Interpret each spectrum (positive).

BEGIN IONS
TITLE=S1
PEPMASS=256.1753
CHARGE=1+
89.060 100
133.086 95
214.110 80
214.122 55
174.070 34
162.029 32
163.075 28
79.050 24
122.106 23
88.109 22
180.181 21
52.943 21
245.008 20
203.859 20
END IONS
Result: The ion is C10H26NO6+. Another ion of the same compound would help confirm this. Much of the strong signal is not assigned to this ion. The spectrum may be mixed. Retention time: 25.1 min. Energy setting: 30.

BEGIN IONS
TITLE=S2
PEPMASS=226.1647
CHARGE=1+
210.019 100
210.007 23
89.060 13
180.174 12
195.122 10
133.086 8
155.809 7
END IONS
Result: Ion formula probably C9H24NO5+. The call may need more than this one scan. Much of the strong signal is not assigned to this ion. The spectrum may be mixed. Retention time: 25.1 min. Energy setting: 30.

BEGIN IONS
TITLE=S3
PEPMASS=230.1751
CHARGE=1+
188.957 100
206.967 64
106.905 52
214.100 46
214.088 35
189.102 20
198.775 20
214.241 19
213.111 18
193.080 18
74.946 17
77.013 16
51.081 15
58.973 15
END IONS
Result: Ion formula probably C12H24NO3+. This scan alone may not settle the call. Much of the strong signal is not assigned to this ion. The spectrum may be mixed. Retention time: 25.1 min. Energy setting: 30.

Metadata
Instrument: Thermo Q Exactive HF-X Orbitrap
Study design: Lipidomics of plasma lipoprotein fractions separated by size exclusion chromatography from transgenic mice carrying human PNPLA3 I148M or wild-type PNPLA3. The aim is to compare triglyceride abundance across VLDL fractions to assess VLDL secretion differences.
Method: reversed phase C30, polarity switching
Run type: pooled QC
This injection: sec fraction: QC Pool; material: Blood (plasma); sample source: Plasma VLDL Fraction
Data set: Lipidomics characterization from plasma VLDL fractions isolated from human PNPLA3 wild type and human PNPLA3(I148M) knock in mice.
